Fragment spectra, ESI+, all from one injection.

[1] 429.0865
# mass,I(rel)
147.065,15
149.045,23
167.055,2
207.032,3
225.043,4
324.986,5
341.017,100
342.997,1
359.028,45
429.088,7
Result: Reads as siloxane background ion. RT = 1284 s

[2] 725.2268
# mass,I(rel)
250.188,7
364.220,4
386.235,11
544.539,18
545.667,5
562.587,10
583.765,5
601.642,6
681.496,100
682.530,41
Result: Best ion formula, uncertain: C33H41O18+. This scan alone may not settle the call. Much of the strong signal is not assigned to this ion. RT = 1293 s

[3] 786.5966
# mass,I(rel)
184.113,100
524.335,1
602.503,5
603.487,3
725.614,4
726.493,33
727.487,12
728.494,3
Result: Best ion formula, uncertain: C44H85NO8P+. RT = 1298 s

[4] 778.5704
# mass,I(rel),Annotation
294.302,3,
361.268,4,
387.264,43,C21H40O4P+
392.281,100,
418.276,20,
510.239,2,
637.522,7,
760.528,13,
Result: Best ion formula, uncertain: C45H81NO7P+. This scan alone may not settle the call. RT = 1300 s

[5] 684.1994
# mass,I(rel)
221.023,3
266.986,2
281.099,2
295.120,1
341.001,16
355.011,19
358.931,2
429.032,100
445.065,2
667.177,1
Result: Reads as siloxane background ion. This scan alone may not settle the call. RT = 1302 s

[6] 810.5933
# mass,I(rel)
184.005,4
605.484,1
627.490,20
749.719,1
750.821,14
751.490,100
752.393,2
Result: Ion formula C44H86NNaO8P+; adduct and structure open. This scan alone may not settle the call. Much of the strong signal is not assigned to this ion. RT = 1305 s

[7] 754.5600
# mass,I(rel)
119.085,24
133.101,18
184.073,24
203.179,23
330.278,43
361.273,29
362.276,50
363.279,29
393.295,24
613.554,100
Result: Small ions: 133.101 C10H13+, 119.085 C9H11+. No formula scored well. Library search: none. RT = 1305 s

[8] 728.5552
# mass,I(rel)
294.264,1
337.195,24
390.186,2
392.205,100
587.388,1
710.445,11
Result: Best ion formula, uncertain: C41H79NO7P+. This scan alone may not settle the call. RT = 1309 s

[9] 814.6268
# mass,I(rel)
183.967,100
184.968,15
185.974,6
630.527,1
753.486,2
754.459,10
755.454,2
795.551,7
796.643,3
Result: Best ion formula, uncertain: C46H89NO8P+. This scan alone may not settle the call. Much of the strong signal is not assigned to this ion. RT = 1312 s

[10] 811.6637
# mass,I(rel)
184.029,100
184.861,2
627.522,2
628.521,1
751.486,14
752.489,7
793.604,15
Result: Ion formula C47H92N2O6P+; adduct and structure open. This scan alone may not settle the call. RT = 1313 s

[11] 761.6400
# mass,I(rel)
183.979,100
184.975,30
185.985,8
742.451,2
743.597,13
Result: Best ion formula, uncertain: C43H88N2O6P+. What was isolated is the M+2 isotope of that ion. RT = 1315 s

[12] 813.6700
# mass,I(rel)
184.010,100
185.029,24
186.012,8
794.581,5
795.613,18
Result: Best ion formula, uncertain: C47H92N2O6P+. What was isolated is the M+2 isotope of that ion. RT = 1322 s

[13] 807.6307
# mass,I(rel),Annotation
146.982,11,C2H5NaO4P+
584.575,3,
602.586,3,
624.568,100,
625.571,1,
748.560,41,C42H80NNaO6P+ (loss of C3H9N)
807.635,4,precursor
Result: A weak lead: SM 40:2;O2, C45H89N2O6P, [M+Na]+. RT = 1324 s

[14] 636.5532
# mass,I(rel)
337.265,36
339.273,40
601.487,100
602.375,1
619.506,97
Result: Best ion formula, uncertain: C39H74NO5+. This scan alone may not settle the call. Much of the strong signal is not assigned to this ion. RT = 1333 s

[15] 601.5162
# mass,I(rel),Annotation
95.085,25,C7H11+
97.101,8,C7H13+
109.101,18,C8H13+
121.101,13,C9H13+
123.117,10,C9H15+
135.117,13,C10H15+
263.236,14,C18H31O+
527.482,12,C36H63O2+ (loss of C3H6O2)
545.492,18,C36H65O3+ (loss of C3H4O)
601.518,100,precursor
Result: Best ion formula, uncertain: C39H69O4+. RT = 1335 s

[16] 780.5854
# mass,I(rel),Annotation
294.259,3,
389.260,41,
392.210,100,C22H33O4P+•
512.205,2,
639.484,4,
762.491,11,
Result: Best ion formula, uncertain: C45H83NO7P+. RT = 1351 s

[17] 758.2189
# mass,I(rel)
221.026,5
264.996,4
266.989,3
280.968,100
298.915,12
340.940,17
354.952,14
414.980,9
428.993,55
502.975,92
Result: Reads as siloxane background ion. This scan alone may not settle the call. RT = 1354 s

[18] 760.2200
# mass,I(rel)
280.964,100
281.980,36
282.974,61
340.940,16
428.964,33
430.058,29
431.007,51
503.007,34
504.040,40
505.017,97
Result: Reads as siloxane background ion. This scan alone may not settle the call. RT = 1354 s

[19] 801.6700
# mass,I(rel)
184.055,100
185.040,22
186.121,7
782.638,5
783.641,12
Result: Best ion formula, uncertain: C46H92N2O6P+. What was isolated is the M+2 isotope of that ion. RT = 1356 s

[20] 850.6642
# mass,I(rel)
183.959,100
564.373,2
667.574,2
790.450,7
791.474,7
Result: Best ion formula, uncertain: C50H93NO7P+. Much of the strong signal is not assigned to this ion. RT = 1368 s

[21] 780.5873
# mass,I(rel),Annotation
322.346,2,
361.252,22,C26H33O+
420.299,100,
484.221,1,
639.530,2,
762.508,10,
Result: Best ion formula, uncertain: C45H83NO7P+. This scan alone may not settle the call. RT = 1371 s

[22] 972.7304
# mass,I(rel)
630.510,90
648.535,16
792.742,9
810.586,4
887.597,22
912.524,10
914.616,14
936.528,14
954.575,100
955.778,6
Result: Best ion formula, uncertain: C54H102NO13+. This scan alone may not settle the call. RT = 1373 s

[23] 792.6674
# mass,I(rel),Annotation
252.268,12,C17H34N+
264.268,100,C18H34N+
266.283,1,
282.278,11,C18H36NO+
600.608,2,
612.607,3,
614.623,5,C42H80NO+
630.617,3,
667.619,1,
792.666,1,precursor
Result: Probably HexCer 42:2;O2, C48H91NO8, as [M+H-H2O]+. RT = 1397 s

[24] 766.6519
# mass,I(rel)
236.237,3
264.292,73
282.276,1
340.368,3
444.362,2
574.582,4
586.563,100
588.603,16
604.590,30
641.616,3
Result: Ion formula C46H88NO7+; adduct and structure open. This scan alone may not settle the call. RT = 1400 s

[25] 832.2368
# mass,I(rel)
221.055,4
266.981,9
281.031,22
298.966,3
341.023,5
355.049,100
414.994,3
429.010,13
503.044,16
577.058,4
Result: Reads as siloxane background ion. This scan alone may not settle the call. RT = 1403 s

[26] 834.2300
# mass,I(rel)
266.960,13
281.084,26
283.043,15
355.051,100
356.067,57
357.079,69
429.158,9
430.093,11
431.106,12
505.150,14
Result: Reads as siloxane background ion. This scan alone may not settle the call. RT = 1403 s

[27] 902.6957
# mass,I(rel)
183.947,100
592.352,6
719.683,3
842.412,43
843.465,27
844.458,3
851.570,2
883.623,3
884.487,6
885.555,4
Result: Best ion formula, uncertain: C54H97NO7P+. This scan alone may not settle the call. Much of the strong signal is not assigned to this ion. RT = 1406 s

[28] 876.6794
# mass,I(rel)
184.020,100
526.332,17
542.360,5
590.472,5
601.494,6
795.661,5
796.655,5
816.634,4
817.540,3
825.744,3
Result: Best ion formula, uncertain: C52H95NO7P+. This scan alone may not settle the call. Much of the strong signal is not assigned to this ion. RT = 1414 s

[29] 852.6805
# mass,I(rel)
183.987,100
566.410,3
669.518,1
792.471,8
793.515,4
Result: Best ion formula, uncertain: C50H95NO7P+. This scan alone may not settle the call. RT = 1423 s

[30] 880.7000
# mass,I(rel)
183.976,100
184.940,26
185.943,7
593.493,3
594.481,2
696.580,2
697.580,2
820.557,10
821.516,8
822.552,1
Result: A weak lead: PC 44:3, C52H98NO8P, [M+H-H2O]+. What was isolated is the M+2 isotope of that ion. RT = 1424 s

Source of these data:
Source: Homo sapiens
Acquired on: LTQ Velos ETD
Sample: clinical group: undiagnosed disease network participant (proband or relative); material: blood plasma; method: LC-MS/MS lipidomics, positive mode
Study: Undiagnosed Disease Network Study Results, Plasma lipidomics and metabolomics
